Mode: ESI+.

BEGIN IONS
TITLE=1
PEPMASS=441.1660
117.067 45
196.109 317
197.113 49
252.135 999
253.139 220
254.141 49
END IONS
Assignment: Tentative formulas, best first: C18H30N2NaO7S+ (91% of fragment height). Observed at 395 s.

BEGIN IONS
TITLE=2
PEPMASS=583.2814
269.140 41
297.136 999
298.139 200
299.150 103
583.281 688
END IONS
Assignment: Tentative formulas, best first: C32H43N2O6S+ (93% of fragment height). Observed at 404 s.

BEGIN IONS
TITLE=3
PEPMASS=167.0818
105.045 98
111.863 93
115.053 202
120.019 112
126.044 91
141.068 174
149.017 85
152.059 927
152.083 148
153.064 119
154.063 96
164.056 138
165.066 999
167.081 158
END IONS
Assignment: Fragments with one fitting formula: 115.053 C9H7+. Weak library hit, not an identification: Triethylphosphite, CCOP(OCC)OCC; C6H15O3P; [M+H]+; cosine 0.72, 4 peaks. Observed at 408 s.

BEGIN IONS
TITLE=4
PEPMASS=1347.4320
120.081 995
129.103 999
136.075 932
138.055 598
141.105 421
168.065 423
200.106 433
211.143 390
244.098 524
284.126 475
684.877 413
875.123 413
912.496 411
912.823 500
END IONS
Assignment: Fragments with one fitting formula: 168.065 C8H10NO3+, 138.055 C7H8NO2+. Observed at 412 s.

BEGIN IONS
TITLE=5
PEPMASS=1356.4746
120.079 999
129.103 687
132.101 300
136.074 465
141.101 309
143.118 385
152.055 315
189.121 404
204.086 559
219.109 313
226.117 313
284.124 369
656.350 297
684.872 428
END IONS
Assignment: Fragments with one fitting formula: 143.118 C7H15N2O+. Observed at 414 s.

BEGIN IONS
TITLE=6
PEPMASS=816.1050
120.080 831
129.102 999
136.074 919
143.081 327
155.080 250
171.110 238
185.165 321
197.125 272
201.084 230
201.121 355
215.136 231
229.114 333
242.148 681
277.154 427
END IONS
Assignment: Unassigned. Observed at 416 s.

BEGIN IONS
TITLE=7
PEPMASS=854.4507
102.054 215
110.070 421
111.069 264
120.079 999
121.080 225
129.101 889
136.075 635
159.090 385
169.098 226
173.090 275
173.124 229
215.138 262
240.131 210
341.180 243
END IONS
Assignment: Fragments with one fitting formula: 159.090 C10H11N2+, 102.054 C4H8NO2+. Often a marker: 159.090 (tryptophan immonium); isomers are possible. Observed at 417 s.

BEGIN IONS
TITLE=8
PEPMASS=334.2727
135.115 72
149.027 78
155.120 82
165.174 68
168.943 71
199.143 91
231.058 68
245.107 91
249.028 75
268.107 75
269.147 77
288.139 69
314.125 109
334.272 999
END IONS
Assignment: Best ion formula, uncertain: C21H36NO2+. Observed at 423 s.

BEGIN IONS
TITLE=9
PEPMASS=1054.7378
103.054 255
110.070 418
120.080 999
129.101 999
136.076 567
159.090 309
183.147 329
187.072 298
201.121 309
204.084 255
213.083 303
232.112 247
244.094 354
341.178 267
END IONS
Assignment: Fragments with one fitting formula: 136.076 C8H10NO+, 103.054 C8H7+. Often a marker: 136.076 (tyrosine immonium); isomers are possible. Observed at 428 s.

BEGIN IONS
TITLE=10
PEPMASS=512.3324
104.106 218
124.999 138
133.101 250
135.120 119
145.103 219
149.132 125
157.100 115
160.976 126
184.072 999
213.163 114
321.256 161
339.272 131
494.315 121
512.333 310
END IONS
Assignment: Best ion formula, uncertain: C24H51NO8P+. Confidence 0.54. Observed at 429 s.

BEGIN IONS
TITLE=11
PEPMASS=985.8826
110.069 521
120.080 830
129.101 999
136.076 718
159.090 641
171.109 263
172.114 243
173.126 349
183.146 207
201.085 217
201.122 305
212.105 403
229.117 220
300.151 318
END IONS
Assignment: Fragments with one fitting formula: 136.076 C8H10NO+. Often a marker: 136.076 (tyrosine immonium); isomers are possible. Observed at 430 s.

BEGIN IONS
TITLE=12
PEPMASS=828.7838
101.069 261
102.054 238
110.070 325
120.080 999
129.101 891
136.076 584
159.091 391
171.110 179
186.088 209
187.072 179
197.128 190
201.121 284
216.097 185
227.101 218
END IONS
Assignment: Fragments with one fitting formula: 159.091 C10H11N2+, 136.076 C8H10NO+, 102.054 C4H8NO2+, 101.069 C4H9N2O+. Often a marker: 159.091 (tryptophan immonium), 136.076 (tyrosine immonium); isomers are possible. Observed at 433 s.

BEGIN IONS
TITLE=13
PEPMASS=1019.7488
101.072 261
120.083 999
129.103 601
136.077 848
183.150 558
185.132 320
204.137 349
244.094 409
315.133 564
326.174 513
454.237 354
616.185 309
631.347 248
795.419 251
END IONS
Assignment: No confident match or formula. Observed at 443 s.

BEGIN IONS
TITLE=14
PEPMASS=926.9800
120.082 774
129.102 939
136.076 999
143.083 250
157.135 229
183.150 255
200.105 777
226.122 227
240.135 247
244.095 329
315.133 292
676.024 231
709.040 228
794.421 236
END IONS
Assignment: Fragments with one fitting formula: 136.076 C8H10NO+. Often a marker: 136.076 (tyrosine immonium); isomers are possible. Observed at 444 s.

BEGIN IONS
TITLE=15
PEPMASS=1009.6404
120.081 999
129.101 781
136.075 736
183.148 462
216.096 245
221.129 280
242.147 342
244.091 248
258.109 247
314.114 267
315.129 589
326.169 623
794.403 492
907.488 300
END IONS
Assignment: Not annotated. Observed at 450 s.

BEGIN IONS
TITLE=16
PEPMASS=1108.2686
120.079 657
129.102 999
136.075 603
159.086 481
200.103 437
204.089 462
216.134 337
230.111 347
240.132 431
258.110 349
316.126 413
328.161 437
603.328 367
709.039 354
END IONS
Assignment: Not annotated. Observed at 455 s.

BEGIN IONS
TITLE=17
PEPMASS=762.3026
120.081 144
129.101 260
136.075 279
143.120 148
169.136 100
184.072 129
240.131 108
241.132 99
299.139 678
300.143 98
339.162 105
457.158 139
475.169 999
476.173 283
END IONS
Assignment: No annotation. Observed at 463 s.

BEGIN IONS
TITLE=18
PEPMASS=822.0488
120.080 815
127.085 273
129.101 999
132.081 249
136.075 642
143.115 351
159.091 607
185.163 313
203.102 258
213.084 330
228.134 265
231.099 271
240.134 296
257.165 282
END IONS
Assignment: Fragments with one fitting formula: 132.081 C9H10N+. Observed at 464 s.

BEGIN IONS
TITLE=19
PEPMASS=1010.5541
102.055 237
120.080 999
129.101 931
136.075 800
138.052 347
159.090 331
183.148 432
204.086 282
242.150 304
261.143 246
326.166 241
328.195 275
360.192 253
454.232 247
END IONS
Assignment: Fragments with one fitting formula: 102.055 C4H8NO2+. Observed at 465 s.

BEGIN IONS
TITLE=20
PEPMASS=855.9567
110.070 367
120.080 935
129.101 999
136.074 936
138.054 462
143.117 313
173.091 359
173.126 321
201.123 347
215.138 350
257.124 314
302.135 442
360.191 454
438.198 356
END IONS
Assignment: No confident match or formula. Observed at 466 s.

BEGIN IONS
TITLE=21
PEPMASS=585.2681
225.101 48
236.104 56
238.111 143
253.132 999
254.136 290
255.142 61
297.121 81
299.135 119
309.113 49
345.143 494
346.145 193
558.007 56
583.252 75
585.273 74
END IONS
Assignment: Likely formula C33H36N4O6 ([M+H]+, ion C33H37N4O6+). Confidence 0.87. Observed at 470 s.
Chance of each structure for C33H36N4O6 [M+H]+: C=CC1=C(C)C(=Cc2[nH]c(Cc3[nH]c(C=C4NC(=O)C(C)=C4CCC(=O)O)c(CCC(=O)O)c3C)c(C)c2C=C)NC1=O: 14%; C=CC1=C(C)C(=O)NC1=Cc1[nH]c(Cc2[nH]c(C=C3NC(=O)C(C)=C3CCC(=O)O)c(CCC(=O)O)c2C)c(C=C)c1C: 7%; C=C=c1c(C)c(O)[nH]c1=Cc1[nH]c(Cc2[nH]c(C=c3[nH]c(O)c(C)c3=CCC(=O)O)c(CCC(=O)O)c2C)c(C)c1C=C: 4%; other: 75%

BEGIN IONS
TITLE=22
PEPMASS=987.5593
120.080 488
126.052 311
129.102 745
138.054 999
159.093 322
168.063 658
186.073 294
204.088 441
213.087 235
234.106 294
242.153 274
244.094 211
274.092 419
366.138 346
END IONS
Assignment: Unassigned. Observed at 471 s.

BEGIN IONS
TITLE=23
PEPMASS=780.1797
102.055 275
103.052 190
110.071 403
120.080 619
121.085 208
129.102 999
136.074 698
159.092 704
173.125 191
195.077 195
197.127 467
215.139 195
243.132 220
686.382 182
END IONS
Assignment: Fragments with one fitting formula: 102.055 C4H8NO2+. Observed at 474 s.

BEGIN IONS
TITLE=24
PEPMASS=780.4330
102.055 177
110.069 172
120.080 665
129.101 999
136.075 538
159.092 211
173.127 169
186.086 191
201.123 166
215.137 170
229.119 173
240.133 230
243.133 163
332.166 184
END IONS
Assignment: Fragments with one fitting formula: 102.055 C4H8NO2+. Observed at 476 s.

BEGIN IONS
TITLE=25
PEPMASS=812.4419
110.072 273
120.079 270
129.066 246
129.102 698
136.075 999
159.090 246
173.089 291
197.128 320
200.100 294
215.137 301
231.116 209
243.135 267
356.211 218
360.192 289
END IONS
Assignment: Not annotated. Observed at 478 s.

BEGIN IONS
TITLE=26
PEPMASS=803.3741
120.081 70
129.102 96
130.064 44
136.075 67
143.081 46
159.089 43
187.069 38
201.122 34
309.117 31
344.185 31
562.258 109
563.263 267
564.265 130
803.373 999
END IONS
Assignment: Fragments with one fitting formula: 130.064 C9H8N+. Often a marker: 130.064 (indole methylene); isomers are possible. Observed at 479 s.

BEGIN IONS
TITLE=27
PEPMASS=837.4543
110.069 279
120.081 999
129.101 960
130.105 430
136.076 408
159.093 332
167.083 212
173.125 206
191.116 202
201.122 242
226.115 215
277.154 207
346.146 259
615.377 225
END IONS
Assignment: Fragments with one fitting formula: 136.076 C8H10NO+. Often a marker: 136.076 (tyrosine immonium); isomers are possible. Observed at 480 s.

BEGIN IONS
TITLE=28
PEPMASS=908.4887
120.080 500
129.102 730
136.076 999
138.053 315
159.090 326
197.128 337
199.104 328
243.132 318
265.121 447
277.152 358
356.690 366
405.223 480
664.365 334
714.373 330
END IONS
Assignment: Fragments with one fitting formula: 159.090 C10H11N2+, 136.076 C8H10NO+. Often a marker: 159.090 (tryptophan immonium), 136.076 (tyrosine immonium); isomers are possible. Observed at 483 s.

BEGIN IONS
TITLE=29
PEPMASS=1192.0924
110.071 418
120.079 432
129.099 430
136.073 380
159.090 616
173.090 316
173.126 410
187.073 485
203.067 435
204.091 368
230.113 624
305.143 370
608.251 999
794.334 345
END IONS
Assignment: Unknown. Observed at 488 s.

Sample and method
Organism: Homo sapiens
Mass spectrometer: maXis
Run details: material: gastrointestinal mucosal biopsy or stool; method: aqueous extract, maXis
Dataset: Human dataset
